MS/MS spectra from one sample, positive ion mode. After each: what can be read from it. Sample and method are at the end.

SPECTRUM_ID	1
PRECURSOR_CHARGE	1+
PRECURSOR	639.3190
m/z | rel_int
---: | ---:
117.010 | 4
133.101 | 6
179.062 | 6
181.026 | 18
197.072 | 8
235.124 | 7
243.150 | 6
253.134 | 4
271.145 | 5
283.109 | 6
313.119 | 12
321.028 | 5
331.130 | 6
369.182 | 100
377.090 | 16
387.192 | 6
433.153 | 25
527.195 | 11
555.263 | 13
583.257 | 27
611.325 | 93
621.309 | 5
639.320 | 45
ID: Neutral losses: CO to 611.325, C4H8 to 583.257. Low-mass fragments fit 133.101 C10H13+. Formula: undetermined. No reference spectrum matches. Retention time: 1228 s.

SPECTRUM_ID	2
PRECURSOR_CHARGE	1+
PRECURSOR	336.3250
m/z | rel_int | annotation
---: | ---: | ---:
95.085 | 23 | C7H11+
97.101 | 15 | C7H13+
100.075 | 6 | C5H10NO+
109.101 | 21 | C8H13+
111.117 | 10 | C8H15+
114.091 | 10 | C6H12NO+
121.101 | 12 | C9H13+
123.116 | 16 | C9H15+
128.107 | 11 | C7H14NO+
133.101 | 8 | C10H13+
135.116 | 12 | C10H15+
137.132 | 9 | C10H17+
142.122 | 8 | C8H16NO+
147.116 | 9 | C11H15+
149.132 | 10 | C11H17+
151.148 | 6 | C11H19+
156.138 | 7 | C9H18NO+
161.132 | 9 | C12H17+
163.148 | 6 | C12H19+
170.153 | 7 | C10H20NO+
175.147 | 7 | C13H19+
189.163 | 6 | 
221.226 | 6 | C16H29+
235.241 | 6 | C17H31+
240.231 | 6 | C15H30NO+
301.288 | 62 | C22H37+
319.299 | 100 | C22H39O+
336.325 | 93 | precursor
ID: A weak lead: FA 22:2 amide, C22H41NO, [M+H]+. Confidence 0.81. Retention time: 1228 s.

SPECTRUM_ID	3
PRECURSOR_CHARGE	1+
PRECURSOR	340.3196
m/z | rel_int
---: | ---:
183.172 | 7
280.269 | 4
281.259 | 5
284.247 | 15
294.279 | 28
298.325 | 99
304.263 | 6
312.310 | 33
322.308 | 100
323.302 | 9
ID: Ion formula C21H42NO2+; adduct and structure open. Retention time: 1215 s.

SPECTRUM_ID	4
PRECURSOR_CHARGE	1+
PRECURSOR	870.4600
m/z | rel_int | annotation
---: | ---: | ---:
107.049 | 6 | C7H7O+
133.064 | 14 | C9H9O+
135.080 | 100 | C9H11O+
173.096 | 20 | C12H13O+
191.106 | 8 | C12H15O2+
285.148 | 48 | C18H21O3+
307.262 | 10 | C20H35O2+
325.179 | 61 | C21H25O3+
419.220 | 4 | C27H31O4+
457.236 | 4 | C30H33O4+
569.288 | 27 | C36H41O6+
609.319 | 22 | C39H45O6+
853.428 | 6 | C54H61O9+
ID: C54H64NO9+; most likely C54H60O9 as [M+NH4]+. No structure assigned. Likely class: Benzene and substituted derivatives. Confidence 0.82. Retention time: 1260 s.
Chance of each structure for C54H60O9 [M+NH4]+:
  CC1(C)c2ccc(cc2)OCC(O)COc2ccc(cc2)C(C)(C)c2ccc(cc2)OCC(O)COc2ccc(cc2)C(C)(C)c2ccc(cc2)OCC(O)COc2ccc1cc2 (0.16)
  CC(C)(c1ccc(O)cc1)c1ccc(OCC(O)COc2ccc(C(C)(C)c3ccc(OCC(O)COc4ccc(C(C)(C)c5ccc(OCC6CO6)cc5)cc4)cc3)cc2)cc1 (in silico) (0.06)
  C=C(C)c1ccccc1OCC(O)COc1ccc(C(C)(C)c2ccc(OCC(O)COc3ccc(C(C)(C)c4ccc(OCC(O)COc5ccccc5)cc4)cc3)cc2)cc1 (in silico) (0.03)
  not listed (0.75)

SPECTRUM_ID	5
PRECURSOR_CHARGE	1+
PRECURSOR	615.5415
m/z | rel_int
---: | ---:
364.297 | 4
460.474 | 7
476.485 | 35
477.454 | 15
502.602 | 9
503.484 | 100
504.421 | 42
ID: Likely inorganic or metal-containing ion. This scan alone may not settle the call. Confidence 0.75. Retention time: 1231 s.

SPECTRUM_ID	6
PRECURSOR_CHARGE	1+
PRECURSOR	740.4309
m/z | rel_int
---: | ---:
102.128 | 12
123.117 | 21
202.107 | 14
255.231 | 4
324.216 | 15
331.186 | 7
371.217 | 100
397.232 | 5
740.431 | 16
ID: Low-mass fragments fit 123.117 C9H15+, 102.128 C6H16N+. Candidate ion formulas, none certain: C40H63NNaO10+ (score 0.22, explains 100%). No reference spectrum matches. Retention time: 1235 s.

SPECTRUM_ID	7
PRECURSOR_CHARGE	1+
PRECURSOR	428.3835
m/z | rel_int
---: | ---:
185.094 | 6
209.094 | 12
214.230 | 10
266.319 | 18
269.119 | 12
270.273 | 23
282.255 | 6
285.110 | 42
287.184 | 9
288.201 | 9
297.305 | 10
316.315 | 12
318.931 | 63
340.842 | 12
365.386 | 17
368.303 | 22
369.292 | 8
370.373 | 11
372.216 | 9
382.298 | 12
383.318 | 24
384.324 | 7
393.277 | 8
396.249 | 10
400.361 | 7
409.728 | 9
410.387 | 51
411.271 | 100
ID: Tentative composition C24H50N3O3+. This scan alone may not settle the call. Some main peaks are unassigned, so the spectrum may be mixed. Retention time: 1232 s.

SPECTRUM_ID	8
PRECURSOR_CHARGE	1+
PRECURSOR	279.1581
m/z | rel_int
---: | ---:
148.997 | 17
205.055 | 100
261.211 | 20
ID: Ion formula C16H23O4+; adduct and structure open. This scan alone may not settle the call. Some main peaks are unassigned, so the spectrum may be mixed. Retention time: 1219 s.

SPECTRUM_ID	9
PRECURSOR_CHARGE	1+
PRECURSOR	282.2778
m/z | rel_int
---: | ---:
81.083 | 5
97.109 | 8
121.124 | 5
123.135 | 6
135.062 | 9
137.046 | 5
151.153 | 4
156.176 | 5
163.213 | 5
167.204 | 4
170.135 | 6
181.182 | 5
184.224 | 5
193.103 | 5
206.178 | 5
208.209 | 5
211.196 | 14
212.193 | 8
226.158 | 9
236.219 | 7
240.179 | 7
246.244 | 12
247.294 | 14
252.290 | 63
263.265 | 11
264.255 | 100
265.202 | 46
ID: Tentative composition C18H36NO+. Some main peaks are unassigned, so the spectrum may be mixed. Retention time: 1217 s.

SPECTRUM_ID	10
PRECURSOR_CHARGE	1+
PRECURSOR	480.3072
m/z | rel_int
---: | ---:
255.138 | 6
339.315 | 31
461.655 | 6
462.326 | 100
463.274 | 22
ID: Tentative composition C23H47NO7P+. This scan alone may not settle the call. Some main peaks are unassigned, so the spectrum may be mixed. Retention time: 1238 s.

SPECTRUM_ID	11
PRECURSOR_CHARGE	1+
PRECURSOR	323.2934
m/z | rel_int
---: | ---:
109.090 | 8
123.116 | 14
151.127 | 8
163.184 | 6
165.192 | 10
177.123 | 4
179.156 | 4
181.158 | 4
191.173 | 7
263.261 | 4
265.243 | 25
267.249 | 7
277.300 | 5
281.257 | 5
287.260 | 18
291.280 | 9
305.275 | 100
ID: Ion formula C21H39O2+; adduct and structure open. This scan alone may not settle the call. Some main peaks are unassigned, so the spectrum may be mixed. Retention time: 1263 s.

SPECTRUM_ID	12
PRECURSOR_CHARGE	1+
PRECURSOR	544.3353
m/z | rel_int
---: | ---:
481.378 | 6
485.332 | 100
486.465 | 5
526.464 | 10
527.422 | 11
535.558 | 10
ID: Tentative composition C28H51NO7P+. This scan alone may not settle the call. Retention time: 1216 s.

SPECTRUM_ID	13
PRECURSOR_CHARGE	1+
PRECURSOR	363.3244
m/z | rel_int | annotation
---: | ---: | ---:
95.085 | 5 | C7H11+
97.101 | 3 | C7H13+
109.101 | 9 | C8H13+
111.080 | 3 | C7H11O+
111.117 | 4 | C8H15+
121.101 | 6 | C9H13+
123.117 | 10 | C9H15+
135.116 | 5 | C10H15+
137.096 | 18 | C9H13O+
137.132 | 4 | C10H17+
139.111 | 10 | C9H15O+
149.132 | 4 | C11H17+
151.111 | 5 | C10H15O+
151.148 | 5 | C11H19+
163.148 | 4 | C12H19+
177.127 | 3 | C12H17O+
179.143 | 5 | C12H19O+
191.179 | 5 | C14H23+
193.158 | 4 | C13H21O+
219.173 | 3 | C15H23O+
221.189 | 5 | C15H25O+
235.205 | 5 | C16H27O+
251.046 | 12 | 
277.252 | 5 | C19H33O+
303.267 | 4 | C21H35O+
307.109 | 11 | 
345.314 | 9 | C24H41O+
363.324 | 100 | precursor
ID: Tentative composition C24H43O2+. Confidence 0.81. Retention time: 1221 s.

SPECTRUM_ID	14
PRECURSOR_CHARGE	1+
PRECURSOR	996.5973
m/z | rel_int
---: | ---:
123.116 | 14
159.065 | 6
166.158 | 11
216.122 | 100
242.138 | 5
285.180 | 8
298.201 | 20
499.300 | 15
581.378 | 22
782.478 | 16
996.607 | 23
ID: Low-mass fragments fit 166.158 C11H20N+, 123.116 C9H15+. Formula: undetermined. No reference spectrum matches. Retention time: 1251 s.

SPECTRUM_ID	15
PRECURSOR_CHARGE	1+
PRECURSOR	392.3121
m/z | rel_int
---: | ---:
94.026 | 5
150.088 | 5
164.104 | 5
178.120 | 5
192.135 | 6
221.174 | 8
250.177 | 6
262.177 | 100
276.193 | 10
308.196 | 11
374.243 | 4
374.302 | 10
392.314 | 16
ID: Candidate ion formulas, none certain: C22H43NNaO3+ (score 0.11, explains 89%). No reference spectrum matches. Retention time: 1254 s.

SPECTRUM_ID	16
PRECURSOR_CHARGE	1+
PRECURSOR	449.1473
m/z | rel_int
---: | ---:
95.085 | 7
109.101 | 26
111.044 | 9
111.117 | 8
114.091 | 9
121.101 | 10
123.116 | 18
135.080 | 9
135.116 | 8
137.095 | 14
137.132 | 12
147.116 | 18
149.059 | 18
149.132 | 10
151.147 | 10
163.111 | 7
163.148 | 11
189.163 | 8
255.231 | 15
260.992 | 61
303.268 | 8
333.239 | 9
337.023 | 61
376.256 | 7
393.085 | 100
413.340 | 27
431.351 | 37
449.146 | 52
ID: Neutral losses: C4H8 to 393.085. Low-mass fragments fit 163.148 C12H19+, 151.147 C11H19+, 149.132 C11H17+, 147.116 C11H15+, 137.132 C10H17+, 135.116 C10H15+, 123.116 C9H15+, 121.101 C9H13+, 111.117 C8H15+, 111.044 C6H7O2+, 109.101 C8H13+, 95.085 C7H11+. Candidate ion formulas, none certain: C20H25N4O6S+ (score 0.09, explains 80%). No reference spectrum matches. Retention time: 1261 s.

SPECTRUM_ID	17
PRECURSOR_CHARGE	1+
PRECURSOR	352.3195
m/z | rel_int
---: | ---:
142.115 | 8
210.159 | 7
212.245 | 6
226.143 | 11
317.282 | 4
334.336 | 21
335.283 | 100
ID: Tentative composition C22H42NO2+. Retention time: 1240 s.

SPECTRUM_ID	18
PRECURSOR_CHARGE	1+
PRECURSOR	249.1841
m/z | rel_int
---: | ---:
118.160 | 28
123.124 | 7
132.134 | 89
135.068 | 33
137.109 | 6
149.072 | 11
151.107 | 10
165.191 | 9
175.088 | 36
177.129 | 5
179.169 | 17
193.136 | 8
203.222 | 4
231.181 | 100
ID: Ion formula C16H25O2+; adduct and structure open. This scan alone may not settle the call. Some main peaks are unassigned, so the spectrum may be mixed. Retention time: 1265 s.

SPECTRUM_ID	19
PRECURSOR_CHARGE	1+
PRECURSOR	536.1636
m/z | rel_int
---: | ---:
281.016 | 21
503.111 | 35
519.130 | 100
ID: Likely siloxane background ion. This scan alone may not settle the call. Confidence 0.93. Retention time: 1226 s.

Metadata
Organism or sample type: Homo sapiens
Mass spectrometer: LTQ Orbitrap Velos
Study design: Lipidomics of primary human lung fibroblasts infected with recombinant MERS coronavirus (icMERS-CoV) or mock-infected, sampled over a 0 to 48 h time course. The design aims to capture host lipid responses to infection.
Sample metadata: treatment: mock infection (control); method: lipidomics LC-MS/MS, HSST3 column, positive mode; material: primary lung fibroblasts; time: 36 h
Title: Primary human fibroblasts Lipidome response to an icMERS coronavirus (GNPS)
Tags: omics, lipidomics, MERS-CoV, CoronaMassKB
